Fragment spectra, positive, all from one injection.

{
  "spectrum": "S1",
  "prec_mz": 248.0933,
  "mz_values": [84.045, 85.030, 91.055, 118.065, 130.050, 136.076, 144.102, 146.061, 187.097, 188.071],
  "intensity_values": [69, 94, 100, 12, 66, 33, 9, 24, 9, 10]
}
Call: C13H14NO4+; most likely C13H13NO4 as [M+H]+. No structure assigned. Estimated probability 0.72. It comes off at 1.6 min.
Assigned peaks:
188.071 C11H10NO2+ (loss of C2H4O2)
146.061 C9H8NO+
136.076 C8H10NO+
130.050 C5H8NO3+
118.065 C8H8N+
91.055 C7H7+
85.030 C4H5O2+
84.045 C4H6NO+

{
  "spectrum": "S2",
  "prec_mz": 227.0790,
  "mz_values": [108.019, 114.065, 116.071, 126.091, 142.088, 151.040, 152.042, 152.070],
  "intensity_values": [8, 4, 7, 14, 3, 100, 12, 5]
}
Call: [M+Na]+ of C11H12N2O2; best candidate, uncertain: Tryptophan, NC(Cc1c[nH]c2ccccc12)C(=O)O. Likely class: Indoles and derivatives. This ion alone may not settle the call. Estimated probability 0.67. It comes off at 0.9 min.
Assigned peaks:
116.071 C5H10NO2+

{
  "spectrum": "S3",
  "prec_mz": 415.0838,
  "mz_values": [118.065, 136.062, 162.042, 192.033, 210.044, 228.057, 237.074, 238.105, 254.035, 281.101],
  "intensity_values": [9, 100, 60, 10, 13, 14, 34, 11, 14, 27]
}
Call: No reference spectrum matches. Tentative formulas, best first: C16H19N2O9S+ (score 0.17, explains 100%). It comes off at 1.3 min.

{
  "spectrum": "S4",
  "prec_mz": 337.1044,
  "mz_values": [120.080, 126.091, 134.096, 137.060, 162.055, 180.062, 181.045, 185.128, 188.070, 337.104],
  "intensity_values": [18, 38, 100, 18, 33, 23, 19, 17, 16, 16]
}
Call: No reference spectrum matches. Tentative formulas, best first: C16H21N2O2S2+ (score 0.27, explains 92%). It comes off at 0.8 min.

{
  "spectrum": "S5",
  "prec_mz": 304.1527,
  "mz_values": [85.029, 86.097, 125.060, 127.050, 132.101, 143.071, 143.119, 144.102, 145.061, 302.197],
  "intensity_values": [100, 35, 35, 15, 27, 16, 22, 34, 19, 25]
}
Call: C12H22N3O6+; most likely C12H21N3O6 as [M+H]+. No structure assigned. Estimated probability 0.73. It comes off at 0.9 min.
Assigned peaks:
145.061 C5H9N2O3+
144.102 C7H14NO2+
143.119 C7H15N2O+
143.071 C7H11O3+
132.101 C6H14NO2+
127.050 C5H7N2O2+
125.060 C7H9O2+
86.097 C5H12N+
85.029 C4H5O2+

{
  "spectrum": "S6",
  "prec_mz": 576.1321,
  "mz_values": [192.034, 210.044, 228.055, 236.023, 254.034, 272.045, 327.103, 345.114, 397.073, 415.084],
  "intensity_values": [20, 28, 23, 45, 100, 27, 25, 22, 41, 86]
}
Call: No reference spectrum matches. Tentative formulas, best first: C30H26NO9S+ (score 0.13, explains 100%); C26H26NO14+ (score 0.10, explains 95%). It comes off at 1.3 min.

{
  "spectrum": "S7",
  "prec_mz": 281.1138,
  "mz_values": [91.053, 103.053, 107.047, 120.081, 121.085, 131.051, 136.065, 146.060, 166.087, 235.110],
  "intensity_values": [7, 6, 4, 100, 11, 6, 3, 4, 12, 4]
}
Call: [M+H]+ of C13H16N2O5; best candidate, uncertain: beta-aspartyl-phenylalanine, NC(CC(=O)NC(Cc1ccccc1)C(=O)O)C(=O)O. Estimated probability 0.53. It comes off at 1.2 min.
Possible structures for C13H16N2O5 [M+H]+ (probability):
beta-aspartyl-phenylalanine, NC(CC(=O)NC(Cc1ccccc1)C(=O)O)C(=O)O 0.53
Asp-Phe, NC(CC(=O)O)C(=O)NC(Cc1ccccc1)C(=O)O 0.06
none of these 0.41
Assigned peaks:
166.087 C9H12NO2+
120.081 C8H10N+
107.047 C7H7O+
103.053 C8H7+
91.053 C7H7+

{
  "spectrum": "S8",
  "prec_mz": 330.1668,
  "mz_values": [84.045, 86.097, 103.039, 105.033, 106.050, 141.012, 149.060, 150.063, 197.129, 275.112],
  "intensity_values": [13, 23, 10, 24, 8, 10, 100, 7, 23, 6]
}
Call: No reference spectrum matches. No confident formula. Fragments with one fitting formula: 86.097 C5H12N+, 84.045 C4H6NO+. Commonly read as 86.097 (leucine or isoleucine immonium), though other structures fit. It comes off at 1.1 min.

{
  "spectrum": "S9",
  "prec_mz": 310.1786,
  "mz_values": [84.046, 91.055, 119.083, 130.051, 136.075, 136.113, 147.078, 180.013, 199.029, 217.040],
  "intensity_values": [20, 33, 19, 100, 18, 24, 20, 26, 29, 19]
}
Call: Best ion formula, uncertain: C15H24N3O4+. Estimated probability 0.59. It comes off at 1.7 min.
Assigned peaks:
147.078 C5H11N2O3+
136.113 C9H14N+
136.075 C8H10NO+
130.051 C5H8NO3+
119.083 C4H11N2O2+
91.055 C7H7+
84.046 C4H6NO+

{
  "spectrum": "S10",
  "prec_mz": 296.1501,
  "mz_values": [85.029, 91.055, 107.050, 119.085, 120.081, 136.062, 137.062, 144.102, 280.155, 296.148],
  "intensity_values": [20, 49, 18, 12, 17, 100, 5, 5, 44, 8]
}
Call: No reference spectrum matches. Tentative formulas, best first: C15H22NO5+ (score 0.71, explains 89%). Assuming C15H22NO5+: main product ions: 144.102 C7H14NO2+, 136.062 C4H10NO4+, 120.081 C8H10N+, 119.085 C9H11+, 107.050 C7H7O+, 91.055 C7H7+, 85.029 C4H5O2+. It comes off at 1.2 min.

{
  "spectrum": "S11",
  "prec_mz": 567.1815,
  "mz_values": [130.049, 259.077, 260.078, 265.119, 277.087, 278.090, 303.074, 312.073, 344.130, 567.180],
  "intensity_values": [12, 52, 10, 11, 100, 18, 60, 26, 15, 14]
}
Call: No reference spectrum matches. Tentative formulas, best first: C25H31N2O13+ (score 0.15, explains 100%). It comes off at 1.6 min.

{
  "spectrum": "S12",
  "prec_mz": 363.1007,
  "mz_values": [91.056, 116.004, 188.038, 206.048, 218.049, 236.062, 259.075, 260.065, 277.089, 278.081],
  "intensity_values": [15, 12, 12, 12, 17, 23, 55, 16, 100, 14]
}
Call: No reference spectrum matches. Tentative formulas, best first: C17H19N2O5S+ (score 0.32, explains 100%). It comes off at 1.7 min.

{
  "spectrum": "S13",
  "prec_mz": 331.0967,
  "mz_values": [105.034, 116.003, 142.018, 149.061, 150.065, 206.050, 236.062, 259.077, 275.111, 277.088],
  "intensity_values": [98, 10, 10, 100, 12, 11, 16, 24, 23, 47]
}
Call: Reads as calcium adduct ion (CaC12H21NO7+). Estimated probability 0.54. It comes off at 1.6 min.

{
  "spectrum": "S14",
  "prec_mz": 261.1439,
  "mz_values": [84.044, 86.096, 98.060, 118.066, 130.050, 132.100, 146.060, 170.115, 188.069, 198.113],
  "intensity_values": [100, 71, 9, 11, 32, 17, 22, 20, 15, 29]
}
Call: Tentatively gamma-Glutamylleucine, CC(C)CC(NC(=O)CCC(N)C(=O)O)C(=O)O or a related isomer (C11H20N2O5, [M+H]+). Likely class: Carboxylic acids and derivatives. Estimated probability 0.53. It comes off at 0.8 min.
Possible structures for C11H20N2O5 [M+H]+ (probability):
gamma-Glutamylleucine, CC(C)CC(NC(=O)CCC(N)C(=O)O)C(=O)O 0.53
gamma-Glu-Ile, CCC(C)C(NC(=O)CCC(N)C(=O)O)C(=O)O 0.15
2-[[(4S)-4-amino-4-carboxybutanoyl]amino]hexanoic acid, CCCCC(NC(=O)CCC(N)C(=O)O)C(=O)O 0.08
none of these 0.24
Assigned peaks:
198.113 C10H16NO3+ (loss of CH5NO2)
146.060 C9H8NO+
130.050 C5H8NO3+
118.066 C8H8N+
98.060 C5H8NO+
86.096 C5H12N+
84.044 C4H6NO+

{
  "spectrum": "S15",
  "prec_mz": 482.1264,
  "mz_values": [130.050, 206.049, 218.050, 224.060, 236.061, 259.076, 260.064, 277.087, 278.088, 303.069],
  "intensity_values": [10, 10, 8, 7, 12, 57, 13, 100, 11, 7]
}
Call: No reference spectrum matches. Tentative formulas, best first: C25H24NO7S+ (score 0.16, explains 97%). It comes off at 1.6 min.

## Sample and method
Organism or sample type: Homo sapiens
MS platform: impact
Preparation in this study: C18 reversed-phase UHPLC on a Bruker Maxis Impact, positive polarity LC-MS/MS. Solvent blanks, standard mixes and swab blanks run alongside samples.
Material: Urine
Clinical group: type 1 diabetes
Method: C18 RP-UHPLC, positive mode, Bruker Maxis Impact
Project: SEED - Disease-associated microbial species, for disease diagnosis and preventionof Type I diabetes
